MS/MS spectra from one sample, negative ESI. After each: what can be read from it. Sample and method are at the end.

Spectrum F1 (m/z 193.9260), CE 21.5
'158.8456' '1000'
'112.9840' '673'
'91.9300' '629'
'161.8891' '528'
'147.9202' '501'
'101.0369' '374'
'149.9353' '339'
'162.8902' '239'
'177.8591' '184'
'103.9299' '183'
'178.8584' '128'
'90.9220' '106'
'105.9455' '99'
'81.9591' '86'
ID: Likely inorganic or metal-containing ion. (p = 0.80) The spectrum may be mixed. It comes off at 32.3 min.

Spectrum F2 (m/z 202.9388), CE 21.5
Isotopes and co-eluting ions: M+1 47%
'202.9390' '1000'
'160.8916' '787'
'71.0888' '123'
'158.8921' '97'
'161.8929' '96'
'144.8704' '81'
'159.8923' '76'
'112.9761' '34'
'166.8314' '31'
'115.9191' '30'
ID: Likely inorganic or metal-containing ion. (p = 0.80). It comes off at 32.3 min.

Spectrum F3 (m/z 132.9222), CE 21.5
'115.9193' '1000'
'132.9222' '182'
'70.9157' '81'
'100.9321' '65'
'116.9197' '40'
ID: Likely inorganic or metal-containing ion. A better scan would help confirm this. (p = 0.74). It comes off at 32.3 min.

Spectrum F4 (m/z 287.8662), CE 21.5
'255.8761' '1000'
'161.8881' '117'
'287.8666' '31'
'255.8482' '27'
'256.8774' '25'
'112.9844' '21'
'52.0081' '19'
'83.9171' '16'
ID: Likely inorganic or metal-containing ion. A better scan would help confirm this. (p = 0.78). It comes off at 32.3 min.

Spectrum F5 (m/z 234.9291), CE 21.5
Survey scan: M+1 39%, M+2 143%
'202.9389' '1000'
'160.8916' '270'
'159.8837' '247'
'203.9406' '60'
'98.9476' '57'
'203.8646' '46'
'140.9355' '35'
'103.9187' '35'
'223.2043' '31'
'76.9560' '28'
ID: Likely inorganic or metal-containing ion. (p = 0.80). It comes off at 32.4 min.

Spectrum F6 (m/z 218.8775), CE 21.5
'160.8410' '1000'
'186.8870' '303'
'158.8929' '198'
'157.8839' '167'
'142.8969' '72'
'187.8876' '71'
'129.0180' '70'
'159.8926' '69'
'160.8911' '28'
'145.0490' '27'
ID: Likely inorganic or metal-containing ion. (p = 0.80) The spectrum may be mixed. It comes off at 32.4 min.

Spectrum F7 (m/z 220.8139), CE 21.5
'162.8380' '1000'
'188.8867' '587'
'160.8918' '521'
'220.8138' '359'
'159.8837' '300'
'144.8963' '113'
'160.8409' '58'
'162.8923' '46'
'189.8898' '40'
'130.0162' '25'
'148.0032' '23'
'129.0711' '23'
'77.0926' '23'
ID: Likely inorganic or metal-containing ion. (p = 0.80) The spectrum may be mixed. It comes off at 32.4 min.

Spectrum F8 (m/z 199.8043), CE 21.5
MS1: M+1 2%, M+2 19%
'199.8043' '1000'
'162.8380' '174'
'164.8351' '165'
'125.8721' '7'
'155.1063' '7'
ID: Likely inorganic or metal-containing ion. A better scan would help confirm this. (p = 0.76). It comes off at 32.4 min.

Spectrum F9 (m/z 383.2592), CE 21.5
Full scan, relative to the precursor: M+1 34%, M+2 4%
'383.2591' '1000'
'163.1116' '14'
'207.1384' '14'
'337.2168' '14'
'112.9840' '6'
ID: C25H35O3-; most likely C25H36O3 as [M-H]-. No structure assigned. (p = 0.99). It comes off at 32.4 min.
Candidates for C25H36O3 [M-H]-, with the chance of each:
CCOCc1cc(Cc2cc(C)cc(C(C)(C)C)c2O)c(O)c(C(C)(C)C)c1 (in silico): 6%
CCOCc1cc(C(C)(C)C)cc(Cc2cc(C(C)(C)C)cc(C)c2O)c1O (in silico): 5%
CCOC(c1cc(C)cc(C(C)(C)C)c1O)c1cc(C)cc(C(C)(C)C)c1O: 4%
not listed: 85%
Peaks:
m/z 207.1384 C13H19O2-
m/z 337.2168 C23H29O2- loss of C2H6O
m/z 383.2591 C25H35O3- precursor

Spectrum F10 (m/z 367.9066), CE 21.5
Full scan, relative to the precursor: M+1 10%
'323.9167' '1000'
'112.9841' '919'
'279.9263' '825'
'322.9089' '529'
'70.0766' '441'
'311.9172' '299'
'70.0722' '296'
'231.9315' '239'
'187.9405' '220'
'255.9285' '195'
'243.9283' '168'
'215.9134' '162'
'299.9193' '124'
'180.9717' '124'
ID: Likely inorganic or metal-containing ion. (p = 0.80). It comes off at 32.4 min.

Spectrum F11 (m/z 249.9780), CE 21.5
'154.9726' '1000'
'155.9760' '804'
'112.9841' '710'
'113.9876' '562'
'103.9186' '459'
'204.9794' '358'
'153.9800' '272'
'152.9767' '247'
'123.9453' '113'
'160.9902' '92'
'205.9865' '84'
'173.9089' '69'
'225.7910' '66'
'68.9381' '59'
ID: Likely inorganic or metal-containing ion. (p = 0.80) The spectrum may be mixed. It comes off at 32.4 min.

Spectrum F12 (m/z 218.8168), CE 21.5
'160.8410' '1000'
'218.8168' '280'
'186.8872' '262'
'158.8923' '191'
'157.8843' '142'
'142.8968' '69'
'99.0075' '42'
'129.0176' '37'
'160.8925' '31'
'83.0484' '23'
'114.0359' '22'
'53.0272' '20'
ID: Likely inorganic or metal-containing ion. (p = 0.80) The spectrum may be mixed. It comes off at 32.4 min.

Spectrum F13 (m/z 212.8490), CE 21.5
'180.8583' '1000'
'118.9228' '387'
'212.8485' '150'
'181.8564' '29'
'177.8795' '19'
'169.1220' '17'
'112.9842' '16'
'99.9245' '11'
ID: Likely inorganic or metal-containing ion. (p = 0.80) The spectrum may be mixed. It comes off at 32.4 min.

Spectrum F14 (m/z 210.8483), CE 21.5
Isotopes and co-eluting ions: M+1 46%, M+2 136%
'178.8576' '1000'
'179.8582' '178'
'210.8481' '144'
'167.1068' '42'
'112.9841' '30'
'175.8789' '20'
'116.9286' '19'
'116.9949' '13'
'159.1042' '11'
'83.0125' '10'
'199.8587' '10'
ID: Likely inorganic or metal-containing ion. (p = 0.80). It comes off at 32.4 min.

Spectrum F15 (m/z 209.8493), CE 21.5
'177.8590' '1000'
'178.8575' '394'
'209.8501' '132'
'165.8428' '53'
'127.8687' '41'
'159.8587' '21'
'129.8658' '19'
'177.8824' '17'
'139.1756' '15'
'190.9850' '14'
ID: Likely inorganic or metal-containing ion. (p = 0.80). It comes off at 32.4 min.

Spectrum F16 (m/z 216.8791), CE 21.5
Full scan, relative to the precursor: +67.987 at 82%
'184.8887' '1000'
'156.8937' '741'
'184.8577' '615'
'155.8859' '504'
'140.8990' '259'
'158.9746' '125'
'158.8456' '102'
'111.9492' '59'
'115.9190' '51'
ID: Likely inorganic or metal-containing ion. (p = 0.80). It comes off at 32.4 min.

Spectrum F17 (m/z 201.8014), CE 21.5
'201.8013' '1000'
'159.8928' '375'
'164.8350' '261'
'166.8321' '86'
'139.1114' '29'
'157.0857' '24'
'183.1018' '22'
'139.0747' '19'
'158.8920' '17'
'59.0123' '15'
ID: Likely inorganic or metal-containing ion. (p = 0.80) The spectrum may be mixed. It comes off at 32.4 min.

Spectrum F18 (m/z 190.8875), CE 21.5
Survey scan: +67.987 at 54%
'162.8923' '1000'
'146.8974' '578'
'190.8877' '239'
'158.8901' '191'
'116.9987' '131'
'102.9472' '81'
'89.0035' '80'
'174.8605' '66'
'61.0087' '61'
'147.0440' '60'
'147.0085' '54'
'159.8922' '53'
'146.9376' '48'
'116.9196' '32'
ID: Likely inorganic or metal-containing ion. (p = 0.80). It comes off at 32.4 min.

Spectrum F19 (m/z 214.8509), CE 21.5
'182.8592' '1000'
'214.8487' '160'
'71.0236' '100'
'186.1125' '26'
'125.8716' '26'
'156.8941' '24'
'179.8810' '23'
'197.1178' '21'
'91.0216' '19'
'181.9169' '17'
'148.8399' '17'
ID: Likely inorganic or metal-containing ion. A better scan would help confirm this. (p = 0.78) The spectrum may be mixed. It comes off at 32.4 min.

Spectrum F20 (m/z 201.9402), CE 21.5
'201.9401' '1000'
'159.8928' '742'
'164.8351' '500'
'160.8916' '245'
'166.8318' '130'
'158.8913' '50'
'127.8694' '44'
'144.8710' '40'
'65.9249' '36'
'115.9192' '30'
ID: Likely inorganic or metal-containing ion. (p = 0.80) The spectrum may be mixed. It comes off at 32.4 min.

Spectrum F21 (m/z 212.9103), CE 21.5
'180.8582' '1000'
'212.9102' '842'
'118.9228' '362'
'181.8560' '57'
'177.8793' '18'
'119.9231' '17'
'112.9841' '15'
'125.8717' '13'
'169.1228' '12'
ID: Likely inorganic or metal-containing ion. (p = 0.80) The spectrum may be mixed. It comes off at 32.4 min.

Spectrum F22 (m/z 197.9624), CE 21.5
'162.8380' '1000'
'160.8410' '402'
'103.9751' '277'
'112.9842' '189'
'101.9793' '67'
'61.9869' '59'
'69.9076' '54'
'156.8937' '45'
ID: Likely inorganic or metal-containing ion. (p = 0.80) The spectrum may be mixed. It comes off at 32.4 min.

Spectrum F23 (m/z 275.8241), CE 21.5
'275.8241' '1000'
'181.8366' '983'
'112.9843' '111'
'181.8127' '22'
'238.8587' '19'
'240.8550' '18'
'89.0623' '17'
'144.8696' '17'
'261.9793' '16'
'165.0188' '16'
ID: Likely inorganic or metal-containing ion. A better scan would help confirm this. (p = 0.78). It comes off at 32.4 min.

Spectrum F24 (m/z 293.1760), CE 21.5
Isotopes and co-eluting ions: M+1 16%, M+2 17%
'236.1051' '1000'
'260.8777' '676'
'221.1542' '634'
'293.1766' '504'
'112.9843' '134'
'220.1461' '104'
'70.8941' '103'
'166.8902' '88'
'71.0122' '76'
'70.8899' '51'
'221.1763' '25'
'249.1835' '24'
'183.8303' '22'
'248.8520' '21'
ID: C17H25O4-; most likely C17H26O4 as [M-H]-. No structure assigned. A better scan would help confirm this. (p = 0.86). It comes off at 32.4 min.
Peaks:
m/z 220.1461 C14H20O2-•
m/z 221.1542 C14H21O2- loss of C3H4O2
m/z 236.1051 C13H16O4-•
m/z 293.1766 C17H25O4- precursor

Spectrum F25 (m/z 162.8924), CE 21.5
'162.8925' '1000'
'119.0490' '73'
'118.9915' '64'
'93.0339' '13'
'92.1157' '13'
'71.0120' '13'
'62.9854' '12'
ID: Likely inorganic or metal-containing ion. A better scan would help confirm this. (p = 0.78) The spectrum may be mixed. It comes off at 32.4 min.

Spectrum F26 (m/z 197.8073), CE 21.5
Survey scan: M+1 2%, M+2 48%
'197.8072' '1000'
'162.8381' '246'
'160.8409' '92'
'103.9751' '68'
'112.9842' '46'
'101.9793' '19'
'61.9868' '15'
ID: Likely inorganic or metal-containing ion. (p = 0.80). It comes off at 32.5 min.

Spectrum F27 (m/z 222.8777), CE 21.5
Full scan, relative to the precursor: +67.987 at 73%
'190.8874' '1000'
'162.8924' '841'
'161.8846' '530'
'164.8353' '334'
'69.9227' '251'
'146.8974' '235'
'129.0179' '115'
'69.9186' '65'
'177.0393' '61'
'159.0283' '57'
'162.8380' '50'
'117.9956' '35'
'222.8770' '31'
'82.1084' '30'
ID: Likely inorganic or metal-containing ion. (p = 0.80). It comes off at 32.5 min.

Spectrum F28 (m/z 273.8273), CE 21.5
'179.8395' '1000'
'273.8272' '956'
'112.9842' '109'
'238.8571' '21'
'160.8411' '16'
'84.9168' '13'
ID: Likely inorganic or metal-containing ion. A better scan would help confirm this. (p = 0.78). It comes off at 32.5 min.

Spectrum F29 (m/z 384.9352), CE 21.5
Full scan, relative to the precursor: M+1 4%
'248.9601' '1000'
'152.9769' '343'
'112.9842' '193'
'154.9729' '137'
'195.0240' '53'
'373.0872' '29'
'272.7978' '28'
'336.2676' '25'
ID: Likely inorganic or metal-containing ion. (p = 0.80). It comes off at 32.5 min.

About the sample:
Organism: Solanum lycopersicum
Instrument: Thermo Q Exactive Plus Orbitrap
Sample metadata: material: roots; extract: isopropanol/chloroform/methanol lipid extraction; strain: Moneymaker; method: C30 reversed phase, negative mode; treatment: hypoxia (48 h waterlogging)
Project: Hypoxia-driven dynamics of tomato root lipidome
